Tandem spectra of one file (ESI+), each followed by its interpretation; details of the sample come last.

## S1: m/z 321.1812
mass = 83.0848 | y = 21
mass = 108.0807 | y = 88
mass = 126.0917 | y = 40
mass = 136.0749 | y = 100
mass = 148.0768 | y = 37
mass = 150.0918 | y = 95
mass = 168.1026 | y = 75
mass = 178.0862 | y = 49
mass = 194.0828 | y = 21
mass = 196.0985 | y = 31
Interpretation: C17H25N2O4+; most likely C17H24N2O4 as [M+H]+. No structure assigned. This scan alone may not settle the call. tR 4.7 min.

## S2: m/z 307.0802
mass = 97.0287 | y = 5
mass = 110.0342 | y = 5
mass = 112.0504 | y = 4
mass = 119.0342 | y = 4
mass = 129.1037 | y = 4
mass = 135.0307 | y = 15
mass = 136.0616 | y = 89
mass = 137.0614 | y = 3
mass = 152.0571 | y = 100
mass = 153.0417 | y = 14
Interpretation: Fragments with one fitting formula: 136.0616 C5H6N5+, 97.0287 C5H5O2+. Possible markers: 136.0616 (protonated adenine). tR 3.2 min.

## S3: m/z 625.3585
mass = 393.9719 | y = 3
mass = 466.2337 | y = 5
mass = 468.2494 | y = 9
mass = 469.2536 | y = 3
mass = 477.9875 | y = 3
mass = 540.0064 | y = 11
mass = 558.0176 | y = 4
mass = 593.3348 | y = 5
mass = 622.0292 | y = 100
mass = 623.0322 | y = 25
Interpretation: The ion is C34H49N4O7+. This scan alone may not settle the call. Some main peaks are unassigned, so the spectrum may be mixed. tR 4.9 min.

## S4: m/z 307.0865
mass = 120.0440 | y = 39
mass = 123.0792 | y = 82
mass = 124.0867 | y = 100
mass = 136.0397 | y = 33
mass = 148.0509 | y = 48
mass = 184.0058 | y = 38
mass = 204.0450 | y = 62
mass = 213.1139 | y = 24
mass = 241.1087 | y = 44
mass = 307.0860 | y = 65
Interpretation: [M+H]+ of C13H14N4O3S, probably Cc1cc(C)nc(NS(=O)(=O)c2ccc(NC=O)cc2)n1. Likely class: Benzene and substituted derivatives. tR 3.8 min.
Structure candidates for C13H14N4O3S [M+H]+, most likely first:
  Cc1cc(C)nc(NS(=O)(=O)c2ccc(NC=O)cc2)n1, p=72%
  other, p=28%

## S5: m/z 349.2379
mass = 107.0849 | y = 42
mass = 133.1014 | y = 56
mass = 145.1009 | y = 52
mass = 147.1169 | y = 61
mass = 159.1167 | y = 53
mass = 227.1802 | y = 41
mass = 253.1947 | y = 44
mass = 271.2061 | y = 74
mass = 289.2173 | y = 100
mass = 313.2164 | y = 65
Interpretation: The ion is C21H33O4+. Likely class: Steroids and steroid derivatives. tR 5.1 min.

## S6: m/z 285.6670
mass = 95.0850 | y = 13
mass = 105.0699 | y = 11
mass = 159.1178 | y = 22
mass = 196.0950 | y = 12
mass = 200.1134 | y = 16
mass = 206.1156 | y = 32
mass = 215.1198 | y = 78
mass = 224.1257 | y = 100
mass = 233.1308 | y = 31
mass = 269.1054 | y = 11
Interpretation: Unassigned. tR 5.6 min.

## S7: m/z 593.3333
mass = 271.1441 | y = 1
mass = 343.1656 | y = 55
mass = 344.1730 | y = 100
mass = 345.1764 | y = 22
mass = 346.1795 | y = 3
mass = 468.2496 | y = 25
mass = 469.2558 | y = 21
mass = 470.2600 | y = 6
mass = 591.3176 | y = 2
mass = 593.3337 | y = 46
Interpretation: C33H45N4O6+; most likely C33H44N4O6 as [M+H]+. No structure assigned. Likely class: Tetrapyrroles and derivatives. tR 4.8 min.
Structure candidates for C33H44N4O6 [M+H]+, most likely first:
  CCC1=C(C)C(Cc2[nH]c(C=C3N=C(CC4NC(=O)C(C)C4CC)C(C)=C3CCC(=O)O)c(CCC(=O)O)c2C)NC1=O (in silico), p=16%
  other, p=84%

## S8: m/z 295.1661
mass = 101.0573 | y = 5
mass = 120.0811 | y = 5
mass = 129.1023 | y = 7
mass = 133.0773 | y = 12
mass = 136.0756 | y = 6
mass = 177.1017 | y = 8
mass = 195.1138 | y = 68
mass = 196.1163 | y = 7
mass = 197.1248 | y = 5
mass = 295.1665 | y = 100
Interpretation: The ion is C15H23N2O4+. This scan alone may not settle the call. tR 3.6 min.

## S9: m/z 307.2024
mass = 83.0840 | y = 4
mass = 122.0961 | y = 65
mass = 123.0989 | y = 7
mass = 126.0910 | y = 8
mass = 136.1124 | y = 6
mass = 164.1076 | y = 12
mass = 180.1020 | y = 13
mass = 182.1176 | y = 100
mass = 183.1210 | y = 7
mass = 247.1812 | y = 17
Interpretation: Tentative composition C17H27N2O3+. tR 5.1 min.

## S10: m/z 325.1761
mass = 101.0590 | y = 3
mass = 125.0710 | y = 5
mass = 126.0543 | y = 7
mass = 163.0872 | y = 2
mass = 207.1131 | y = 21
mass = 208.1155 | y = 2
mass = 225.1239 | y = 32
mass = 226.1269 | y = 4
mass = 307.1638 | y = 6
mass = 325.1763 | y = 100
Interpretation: C16H25N2O5+; most likely C16H24N2O5 as [M+H]+. No structure assigned. This scan alone may not settle the call. tR 3.7 min.

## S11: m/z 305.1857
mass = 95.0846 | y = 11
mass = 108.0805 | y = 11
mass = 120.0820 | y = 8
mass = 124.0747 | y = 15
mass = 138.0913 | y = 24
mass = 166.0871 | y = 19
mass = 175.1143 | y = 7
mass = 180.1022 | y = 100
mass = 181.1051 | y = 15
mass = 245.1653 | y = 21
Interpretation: Tentative composition C17H25N2O3+. This scan alone may not settle the call. tR 4.5 min.

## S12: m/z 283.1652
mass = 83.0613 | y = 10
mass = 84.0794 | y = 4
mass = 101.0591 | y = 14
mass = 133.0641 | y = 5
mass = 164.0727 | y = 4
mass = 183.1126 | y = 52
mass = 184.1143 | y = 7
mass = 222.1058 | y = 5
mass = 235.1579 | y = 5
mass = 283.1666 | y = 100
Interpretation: Tentative composition C14H23N2O4+. Another ion of the same compound would help confirm this. tR 3.4 min.

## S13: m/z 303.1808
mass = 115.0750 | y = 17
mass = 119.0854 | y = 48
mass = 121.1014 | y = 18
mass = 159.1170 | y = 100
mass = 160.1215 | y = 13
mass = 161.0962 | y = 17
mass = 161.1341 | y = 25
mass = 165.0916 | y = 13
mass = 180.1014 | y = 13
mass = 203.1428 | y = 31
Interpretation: Peaks explained: 159.1170 C12H15+, 119.0854 C9H11+. Tentative composition C15H27O6+. tR 4.2 min.

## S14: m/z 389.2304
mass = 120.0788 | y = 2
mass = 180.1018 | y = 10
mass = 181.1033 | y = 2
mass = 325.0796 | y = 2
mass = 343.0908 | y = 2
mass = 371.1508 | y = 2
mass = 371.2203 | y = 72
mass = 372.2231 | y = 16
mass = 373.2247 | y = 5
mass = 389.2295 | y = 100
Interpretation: [M+Na]+ of C21H34O5, probably Arbaprostil, CCCCCC(C)(O)C=CC1C(O)CC(=O)C1CC=CCCCC(=O)O. Likely class: Fatty Acyls. tR 4.5 min.
Structure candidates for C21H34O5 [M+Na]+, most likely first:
  Arbaprostil, CCCCCC(C)(O)C=CC1C(O)CC(=O)C1CC=CCCCC(=O)O, p=74%
  other, p=26%

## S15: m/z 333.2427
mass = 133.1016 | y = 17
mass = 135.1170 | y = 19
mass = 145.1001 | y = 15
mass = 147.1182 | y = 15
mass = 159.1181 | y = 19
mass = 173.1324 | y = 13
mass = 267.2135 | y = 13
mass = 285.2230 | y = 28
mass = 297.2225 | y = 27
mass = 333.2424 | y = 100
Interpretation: The ion is C21H33O3+. This scan alone may not settle the call. tR 5.0 min.
Structure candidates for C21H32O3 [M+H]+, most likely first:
  Alfaxalone, CC(=O)C1CCC2C3CCC4CC(O)CCC4(C)C3C(=O)CC12C, p=8%
  17alpha-hydroxypregnenolone, CC(=O)C1(O)CCC2C3CC=C4CC(O)CCC4(C)C3CCC21C, p=5%
  CC(=O)C1=CCC2C3CCC4CC(O)CCC4(C)C3C(O)CC12C, p=4%
  CC(=O)C1CCC2C3CCC4CCCC(O)C4(C)C3C(=O)CC12C, p=3%
  other, p=80%

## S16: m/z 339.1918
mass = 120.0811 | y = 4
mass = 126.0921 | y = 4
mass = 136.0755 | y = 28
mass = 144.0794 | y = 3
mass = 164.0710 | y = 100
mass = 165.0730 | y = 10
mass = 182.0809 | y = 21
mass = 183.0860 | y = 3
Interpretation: Ranked ion formulas (unconfirmed): C17H27N2O5+ (73% of fragment height). Top candidate: [M+H]+ of C17H26N2O5. Fragments with one fitting formula: 136.0755 C8H10NO+. Possible markers: 136.0755 (tyrosine immonium). tR 4.5 min.

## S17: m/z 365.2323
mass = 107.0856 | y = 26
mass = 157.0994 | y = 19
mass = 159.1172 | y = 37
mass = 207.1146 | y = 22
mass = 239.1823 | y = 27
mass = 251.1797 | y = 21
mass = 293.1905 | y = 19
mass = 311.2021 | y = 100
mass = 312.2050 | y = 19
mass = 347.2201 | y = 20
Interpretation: Losses from the precursor: H2O to 347.2201. Fragments with one fitting formula: 159.1172 C12H15+, 107.0856 C8H11+. tR 4.2 min.

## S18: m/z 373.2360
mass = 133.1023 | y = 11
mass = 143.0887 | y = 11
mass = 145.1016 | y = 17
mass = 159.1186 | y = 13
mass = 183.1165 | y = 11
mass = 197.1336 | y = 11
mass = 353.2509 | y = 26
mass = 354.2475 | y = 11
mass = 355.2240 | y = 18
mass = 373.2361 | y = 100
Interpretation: Tentative composition C21H34NaO4+. tR 5.0 min.

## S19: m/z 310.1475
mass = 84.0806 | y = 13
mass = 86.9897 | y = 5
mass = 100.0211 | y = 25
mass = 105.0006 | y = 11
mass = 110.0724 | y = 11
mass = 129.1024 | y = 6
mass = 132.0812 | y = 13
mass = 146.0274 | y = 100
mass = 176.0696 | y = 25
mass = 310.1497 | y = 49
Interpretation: C16H24NO3S+; most likely C16H23NO3S as [M+H]+. No structure assigned. tR 3.6 min.
Structure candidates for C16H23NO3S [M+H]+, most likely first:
  CCC(C)(C)c1ccc(OCC2NC(C(=O)O)CS2)cc1, p=33%
  Cc1ccc(C(C)(C)C)c(OCC2NC(C(=O)O)CS2)c1, p=6%
  other, p=61%

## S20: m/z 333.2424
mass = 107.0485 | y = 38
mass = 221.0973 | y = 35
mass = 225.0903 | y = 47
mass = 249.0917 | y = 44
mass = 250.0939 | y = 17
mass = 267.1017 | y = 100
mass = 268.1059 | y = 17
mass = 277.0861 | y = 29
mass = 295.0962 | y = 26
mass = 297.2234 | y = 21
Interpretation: Unassigned. tR 4.5 min.

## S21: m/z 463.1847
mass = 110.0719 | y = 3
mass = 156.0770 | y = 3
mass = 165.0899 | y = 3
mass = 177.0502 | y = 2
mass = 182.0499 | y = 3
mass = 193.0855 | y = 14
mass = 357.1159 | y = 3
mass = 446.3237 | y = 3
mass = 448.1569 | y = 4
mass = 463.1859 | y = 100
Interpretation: [M+Na]+ of C24H28N2O6, probably Diferuloyl putrescine, COc1cc(C=CC(=O)NCCCCNC(=O)C=Cc2ccc(O)c(OC)c2)ccc1O. Likely class: Cinnamic acids and derivatives. Another ion of the same compound would help confirm this. tR 4.8 min.

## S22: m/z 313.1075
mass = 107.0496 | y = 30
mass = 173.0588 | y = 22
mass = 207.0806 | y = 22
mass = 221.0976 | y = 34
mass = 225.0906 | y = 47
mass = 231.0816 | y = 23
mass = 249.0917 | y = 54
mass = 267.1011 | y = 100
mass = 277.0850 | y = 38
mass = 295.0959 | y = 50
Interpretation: C18H17O5+; most likely C18H16O5 as [M+H]+. No structure assigned. tR 4.5 min.

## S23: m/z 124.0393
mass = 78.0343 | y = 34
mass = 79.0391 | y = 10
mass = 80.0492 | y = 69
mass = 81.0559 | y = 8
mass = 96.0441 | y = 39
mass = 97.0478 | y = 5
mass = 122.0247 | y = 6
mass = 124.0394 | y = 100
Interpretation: [M+H]+ of C6H5NO2, probably nicotinic acid, O=C(O)c1cccnc1. Likely class: Pyridines and derivatives. tR 0.4 min.
Structure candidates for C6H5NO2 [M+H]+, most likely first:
  nicotinic acid, O=C(O)c1cccnc1, p=89%
  other, p=11%

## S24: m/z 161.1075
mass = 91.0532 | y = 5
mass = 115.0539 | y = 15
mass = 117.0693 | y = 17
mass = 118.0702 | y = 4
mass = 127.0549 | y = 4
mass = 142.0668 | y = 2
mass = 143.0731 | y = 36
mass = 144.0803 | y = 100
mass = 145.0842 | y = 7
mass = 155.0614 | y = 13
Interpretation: [M+H]+ of C10H12N2, probably Tryptamine, NCCc1c[nH]c2ccccc12. Likely class: Indoles and derivatives. tR 3.3 min.
Structure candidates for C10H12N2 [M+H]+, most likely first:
  Tryptamine, NCCc1c[nH]c2ccccc12, p=83%
  other, p=17%

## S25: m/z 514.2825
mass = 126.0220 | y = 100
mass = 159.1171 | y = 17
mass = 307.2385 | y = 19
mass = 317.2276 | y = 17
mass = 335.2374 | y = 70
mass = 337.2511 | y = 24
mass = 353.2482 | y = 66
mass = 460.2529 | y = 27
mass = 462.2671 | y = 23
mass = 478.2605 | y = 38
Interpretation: Tentatively 7-oxo-taurodeoxycholate, CC(CCC(=O)NCCS(=O)(=O)O)C1CCC2C3C(=O)CC4CC(O)CCC4(C)C3CC(O)C12C (C26H43NO7S, [M+H]+). Likely class: Steroids and steroid derivatives. tR 4.9 min.
Structure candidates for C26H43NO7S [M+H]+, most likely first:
  7-oxo-taurodeoxycholate, CC(CCC(=O)NCCS(=O)(=O)O)C1CCC2C3C(=O)CC4CC(O)CCC4(C)C3CC(O)C12C, p=67%
  other, p=33%

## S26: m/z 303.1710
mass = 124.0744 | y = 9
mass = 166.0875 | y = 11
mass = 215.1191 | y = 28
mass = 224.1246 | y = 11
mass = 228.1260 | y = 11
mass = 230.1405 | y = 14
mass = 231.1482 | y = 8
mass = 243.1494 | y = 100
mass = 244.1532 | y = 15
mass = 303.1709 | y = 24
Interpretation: [M+H]+ of C17H22N2O3; a weak lead is CCC1=C(C)C(=O)NC1=Cc1[nH]c(C)c(CCC(=O)O)c1C or something close to it. Likely class: Tetrapyrroles and derivatives. tR 5.5 min.
Structure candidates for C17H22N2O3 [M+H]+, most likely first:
  CCC1=C(C)C(=O)NC1=Cc1[nH]c(C)c(CCC(=O)O)c1C, p=20%
  CCC1=C(CC)C(=Cc2[nH]cc(CCC(=O)O)c2C)NC1=O, p=4%
  CCC1=C(C)C(=O)NC1=Cc1cc(C)c(CCCC(=O)O)[nH]1, p=3%
  other, p=73%

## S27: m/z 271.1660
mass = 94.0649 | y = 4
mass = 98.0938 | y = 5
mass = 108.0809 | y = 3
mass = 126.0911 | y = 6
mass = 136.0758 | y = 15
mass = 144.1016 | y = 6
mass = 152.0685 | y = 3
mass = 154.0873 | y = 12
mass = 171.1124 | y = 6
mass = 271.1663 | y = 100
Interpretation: Fragment formulas: 171.1124 C8H15N2O2+, 144.1016 C7H14NO2+, 136.0758 C8H10NO+, 126.0911 C7H12NO+, 108.0809 C7H10N+, 94.0649 C6H8N+. C13H23N2O4+; most likely C13H22N2O4 as [M+H]+. No structure assigned. tR 3.6 min.
Structure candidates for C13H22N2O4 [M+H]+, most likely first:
  O=C(O)CCCCN=CCC=NCCCCC(=O)O (in silico), p=10%
  other, p=90%

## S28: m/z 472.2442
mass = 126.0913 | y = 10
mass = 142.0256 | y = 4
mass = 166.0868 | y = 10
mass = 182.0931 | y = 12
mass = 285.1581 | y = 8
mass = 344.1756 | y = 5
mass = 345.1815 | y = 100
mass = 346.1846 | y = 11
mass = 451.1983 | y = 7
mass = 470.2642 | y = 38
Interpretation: Fragments with one fitting formula: 166.0868 C9H12NO2+, 126.0913 C7H12NO+. tR 4.7 min.

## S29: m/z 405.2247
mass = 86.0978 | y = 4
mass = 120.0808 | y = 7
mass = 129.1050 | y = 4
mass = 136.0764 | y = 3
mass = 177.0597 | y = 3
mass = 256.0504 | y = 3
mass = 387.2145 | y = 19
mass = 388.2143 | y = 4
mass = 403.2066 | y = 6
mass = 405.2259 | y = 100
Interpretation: Ranked ion formulas (unconfirmed): C19H37N2O3S2+ (46% of fragment height). Losses from the precursor: H2O to 387.2145. Fragments with one fitting formula: 120.0808 C8H10N+. Possible markers: 120.0808 (phenylalanine immonium). tR 4.1 min.

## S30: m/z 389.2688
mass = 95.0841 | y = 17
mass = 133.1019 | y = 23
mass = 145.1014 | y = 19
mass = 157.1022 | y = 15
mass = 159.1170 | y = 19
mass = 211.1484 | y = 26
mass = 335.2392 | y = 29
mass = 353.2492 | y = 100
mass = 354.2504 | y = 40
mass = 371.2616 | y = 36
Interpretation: The ion is C24H37O4+. This scan alone may not settle the call. tR 5.0 min.

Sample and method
Organism or sample type: Rattus norvegicus
MS platform: impact
Study design: Untargeted LC-MS/MS metabolomics of rat cecal contents arranged in a 96-deep-well plate, with blank wells interleaved between samples.
This injection: material: cecal content; method: C18 reversed-phase UHPLC, positive mode, Bruker maXis Impact
